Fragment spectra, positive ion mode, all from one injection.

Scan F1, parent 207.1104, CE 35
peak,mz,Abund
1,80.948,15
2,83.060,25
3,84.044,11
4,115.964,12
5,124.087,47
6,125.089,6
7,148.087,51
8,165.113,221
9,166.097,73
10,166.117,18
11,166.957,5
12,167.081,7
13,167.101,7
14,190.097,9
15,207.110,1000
Fragments with one fitting formula: 166.097 C8H12N3O+, 165.113 C8H13N4+, 148.087 C8H10N3+, 83.060 C4H7N2+. Observed at 12.9 min.

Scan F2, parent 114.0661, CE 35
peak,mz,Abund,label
1,44.049,116,C2H6N+
2,72.081,6,
3,86.071,64,C3H8N3+
4,114.066,1000,C4H8N3O+ precursor
Likely formula C4H7N3O ([M+H]+, ion C4H8N3O+). Observed at 12.9 min.
Possible structures for C4H7N3O [M+H]+ (probability): Creatinine, CN1CC(=O)NC1=N 0.36; not listed 0.64

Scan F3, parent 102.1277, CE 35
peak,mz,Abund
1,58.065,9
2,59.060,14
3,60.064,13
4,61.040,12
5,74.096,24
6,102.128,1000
Likely formula C6H15N ([M+H]+, ion C6H16N+). Observed at 12.9 min.

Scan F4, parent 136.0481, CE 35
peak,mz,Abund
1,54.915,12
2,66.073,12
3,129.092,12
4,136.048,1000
The ion is C4H7N3NaO+. Another ion of the same compound would help confirm this. Observed at 12.9 min.

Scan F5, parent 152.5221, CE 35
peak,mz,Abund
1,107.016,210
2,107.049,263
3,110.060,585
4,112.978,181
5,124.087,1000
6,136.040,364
No annotation. Observed at 12.9 min.

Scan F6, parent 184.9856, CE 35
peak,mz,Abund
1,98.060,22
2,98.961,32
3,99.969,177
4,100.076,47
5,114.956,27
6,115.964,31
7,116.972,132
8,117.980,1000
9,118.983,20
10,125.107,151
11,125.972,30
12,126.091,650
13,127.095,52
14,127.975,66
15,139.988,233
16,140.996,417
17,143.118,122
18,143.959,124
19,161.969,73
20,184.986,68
Likely inorganic or metal-containing ion. Observed at 12.9 min.

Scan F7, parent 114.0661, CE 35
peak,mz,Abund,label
1,44.049,121,C2H6N+
2,72.081,7,
3,86.071,54,C3H8N3+
4,114.066,1000,C4H8N3O+ precursor
Likely formula C4H7N3O ([M+H]+, ion C4H8N3O+). Observed at 12.9 min.
Possible structures for C4H7N3O [M+H]+ (probability): Creatinine, CN1CC(=O)NC1=N 0.36; not listed 0.64

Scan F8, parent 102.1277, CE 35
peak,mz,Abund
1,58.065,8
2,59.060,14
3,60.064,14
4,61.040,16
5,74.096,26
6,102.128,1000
Likely formula C6H15N ([M+H]+, ion C6H16N+). Observed at 12.9 min.

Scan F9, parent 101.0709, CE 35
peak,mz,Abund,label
1,59.060,1000,C2H7N2+
2,60.044,130,C2H6NO+
3,60.064,25,
4,61.040,37,
5,74.096,41,
6,101.071,342,C4H9N2O+ precursor
Likely formula C4H8N2O ([M+H]+, ion C4H9N2O+). Likely class: Carboxylic acids and derivatives. Observed at 12.9 min.
Possible structures for C4H8N2O [M+H]+ (probability): N-(1-aminoethylidene)acetamide, CC(=O)N=C(C)N 0.10; N-(methyliminomethyl)acetamide, CN=CNC(C)=O 0.05; not listed 0.85

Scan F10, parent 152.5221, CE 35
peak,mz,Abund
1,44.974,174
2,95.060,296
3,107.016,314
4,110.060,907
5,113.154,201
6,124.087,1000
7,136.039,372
No annotation. Observed at 12.9 min.

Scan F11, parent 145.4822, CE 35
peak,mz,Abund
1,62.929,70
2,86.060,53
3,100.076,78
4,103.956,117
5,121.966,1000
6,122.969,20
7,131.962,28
No confident match or formula. Observed at 12.9 min.

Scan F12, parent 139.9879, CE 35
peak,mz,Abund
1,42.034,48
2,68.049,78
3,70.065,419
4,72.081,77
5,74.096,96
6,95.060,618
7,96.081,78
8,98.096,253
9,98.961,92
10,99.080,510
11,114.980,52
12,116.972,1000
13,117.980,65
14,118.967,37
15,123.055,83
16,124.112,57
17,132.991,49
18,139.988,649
Likely inorganic or metal-containing ion. A better scan would help confirm this. Observed at 12.9 min.

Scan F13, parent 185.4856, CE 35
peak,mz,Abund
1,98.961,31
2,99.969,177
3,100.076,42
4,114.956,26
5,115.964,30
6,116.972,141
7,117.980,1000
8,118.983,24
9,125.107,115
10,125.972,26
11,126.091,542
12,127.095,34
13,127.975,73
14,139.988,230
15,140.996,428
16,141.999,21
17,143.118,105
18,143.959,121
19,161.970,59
No annotation. Observed at 12.9 min.

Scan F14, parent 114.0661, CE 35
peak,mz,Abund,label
1,44.049,116,C2H6N+
2,72.081,8,
3,86.071,54,C3H8N3+
4,114.066,1000,C4H8N3O+ precursor
Likely formula C4H7N3O ([M+H]+, ion C4H8N3O+). Observed at 12.9 min.
Possible structures for C4H7N3O [M+H]+ (probability): Creatinine, CN1CC(=O)NC1=N 0.36; not listed 0.64

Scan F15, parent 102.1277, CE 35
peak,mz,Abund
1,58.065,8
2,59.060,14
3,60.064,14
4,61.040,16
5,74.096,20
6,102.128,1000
[M+H]+ of C6H15N, probably Triethylamine, CCN(CC)CC. Observed at 12.9 min.

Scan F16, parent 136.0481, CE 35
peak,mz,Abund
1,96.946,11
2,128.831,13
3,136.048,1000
The ion is C4H7N3NaO+. Another ion of the same compound would help confirm this. Observed at 12.9 min.

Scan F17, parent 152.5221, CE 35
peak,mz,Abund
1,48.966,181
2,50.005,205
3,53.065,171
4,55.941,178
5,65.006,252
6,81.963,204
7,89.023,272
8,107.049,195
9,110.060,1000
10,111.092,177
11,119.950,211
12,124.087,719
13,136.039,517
No annotation. Observed at 12.9 min.

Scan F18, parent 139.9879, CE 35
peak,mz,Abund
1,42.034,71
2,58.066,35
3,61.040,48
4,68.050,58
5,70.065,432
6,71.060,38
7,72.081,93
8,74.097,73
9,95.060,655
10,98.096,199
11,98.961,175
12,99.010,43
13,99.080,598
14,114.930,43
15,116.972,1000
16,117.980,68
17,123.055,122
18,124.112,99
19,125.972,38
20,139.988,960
Likely inorganic or metal-containing ion. A better scan would help confirm this. Observed at 12.9 min.

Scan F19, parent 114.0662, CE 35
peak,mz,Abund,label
1,44.049,111,C2H6N+
2,72.081,6,
3,86.071,58,C3H8N3+
4,114.066,1000,C4H8N3O+ precursor
Likely formula C4H7N3O ([M+H]+, ion C4H8N3O+). Observed at 12.9 min.
Possible structures for C4H7N3O [M+H]+ (probability): Creatinine, CN1CC(=O)NC1=N 0.36; not listed 0.64

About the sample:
Instrument: Thermo Orbitrap Exploris 480
Run type: pooled QC
Sample metadata: material: Urine; chromatography: Reversed phase; ACQUITY UPLC HSS C18 (100 x 2.1mm,1.8um)
Title: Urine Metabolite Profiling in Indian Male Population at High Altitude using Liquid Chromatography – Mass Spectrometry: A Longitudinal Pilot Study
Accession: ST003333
